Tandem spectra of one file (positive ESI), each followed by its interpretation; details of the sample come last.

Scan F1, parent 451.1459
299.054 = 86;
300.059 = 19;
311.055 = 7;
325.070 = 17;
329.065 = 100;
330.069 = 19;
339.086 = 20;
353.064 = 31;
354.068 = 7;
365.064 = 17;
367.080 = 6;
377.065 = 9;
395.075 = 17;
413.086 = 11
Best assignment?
Candidate ion formulas, none certain: C19H23N4O9+ 0.12. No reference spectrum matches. It comes off at 212 s.

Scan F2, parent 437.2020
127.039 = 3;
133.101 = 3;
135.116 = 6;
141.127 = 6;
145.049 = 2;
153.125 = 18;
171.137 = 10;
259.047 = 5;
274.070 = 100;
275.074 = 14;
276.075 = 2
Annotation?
Likely formula C19H32O11 ([M+H]+, ion C19H33O11+). This ion alone may not settle the call. It comes off at 217 s.

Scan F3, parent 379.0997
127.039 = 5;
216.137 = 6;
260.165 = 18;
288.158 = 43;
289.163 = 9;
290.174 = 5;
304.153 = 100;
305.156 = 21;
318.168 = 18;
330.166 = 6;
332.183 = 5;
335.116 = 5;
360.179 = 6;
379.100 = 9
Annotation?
Ion formula probably C16H20NaO9+. This scan alone may not settle the call. Much of the strong signal is not assigned to this ion. It comes off at 214 s.

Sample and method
Source given for the study: food metagenome
Instrument: maXis
Sample: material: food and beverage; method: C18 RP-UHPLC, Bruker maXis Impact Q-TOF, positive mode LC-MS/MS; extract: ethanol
Title: Global Foodomics dataset 3500
Keywords: food
